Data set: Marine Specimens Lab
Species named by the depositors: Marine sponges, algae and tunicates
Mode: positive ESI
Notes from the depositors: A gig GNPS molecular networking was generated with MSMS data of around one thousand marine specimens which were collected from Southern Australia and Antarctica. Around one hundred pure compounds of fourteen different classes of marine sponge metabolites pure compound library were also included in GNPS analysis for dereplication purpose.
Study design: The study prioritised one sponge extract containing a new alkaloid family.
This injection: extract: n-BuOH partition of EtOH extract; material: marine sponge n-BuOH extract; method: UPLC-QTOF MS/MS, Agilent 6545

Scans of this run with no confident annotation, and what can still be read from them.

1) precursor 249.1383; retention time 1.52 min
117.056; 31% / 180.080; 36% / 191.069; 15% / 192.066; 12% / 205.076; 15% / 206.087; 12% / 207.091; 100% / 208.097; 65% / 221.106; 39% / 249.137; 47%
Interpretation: Mass differences fit C2H4 to 221.106, C3H6 to 207.091. Formula candidates: C17H17N2+ (60% of fragment height). The first would be C17H16N2 as [M+H]+. Under C17H17N2+: assigned ions: 221.106 C15H13N2+, 207.091 C14H11N2+, 205.076 C14H9N2+, 180.080 C13H10N+. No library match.

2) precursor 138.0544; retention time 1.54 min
50.012; 10% / 53.038; 100% = C4H5+ (C3H3NO2 lost) / 54.043; 28% / 55.017; 23% = C3H3O+ (C4H5NO lost) / 56.049; 42% = C3H6N+ (C4H2O2 lost) / 57.935; 10% / 65.036; 15% / 67.042; 45% / 79.039; 13% / 80.047; 14%
Interpretation: Composition C7H8NO2+; not identified further. A better scan would help confirm this.

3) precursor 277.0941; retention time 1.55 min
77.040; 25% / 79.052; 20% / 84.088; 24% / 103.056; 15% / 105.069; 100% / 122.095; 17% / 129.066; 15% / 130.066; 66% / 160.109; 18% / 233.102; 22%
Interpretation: Low-mass fragments fit 130.066 C9H8N+. Formula candidates: C10H18N2O5P+ (64% of fragment height). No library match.

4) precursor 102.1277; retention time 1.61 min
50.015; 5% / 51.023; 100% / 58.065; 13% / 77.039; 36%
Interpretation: Composition C6H16N+; not identified further. A better scan would help confirm this.

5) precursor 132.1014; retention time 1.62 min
51.023; 12% = C4H3+ (C2H11NO2 lost) / 52.031; 5% / 55.934; 11% / 56.944; 7% / 58.065; 100% = C3H8N+ (C3H6O2 lost) / 59.071; 6% / 60.081; 7% = C3H10N+ (C3H4O2 lost) / 71.083; 8% / 77.039; 40% / 91.055; 5%
Interpretation: Composition C6H14NO2+; not identified further. A better scan would help confirm this.

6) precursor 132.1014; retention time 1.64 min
51.025; 10% / 55.933; 18% / 58.065; 100% = C3H8N+ (C3H6O2 lost) / 59.069; 13% / 73.028; 8% = C3H5O2+ (C3H9N lost) / 77.038; 15% / 79.052; 18% / 90.041; 5% / 91.053; 4% / 103.052; 15%
Interpretation: Composition C6H14NO2+; not identified further. A better scan would help confirm this.

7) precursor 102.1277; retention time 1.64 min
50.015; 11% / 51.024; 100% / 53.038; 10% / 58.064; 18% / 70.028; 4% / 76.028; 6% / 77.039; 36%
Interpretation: C6H16N+; most likely C6H15N as [M+H]+. No structure assigned.

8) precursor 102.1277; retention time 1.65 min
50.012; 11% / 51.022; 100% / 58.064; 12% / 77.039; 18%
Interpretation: Composition C6H16N+; not identified further. A better scan would help confirm this.
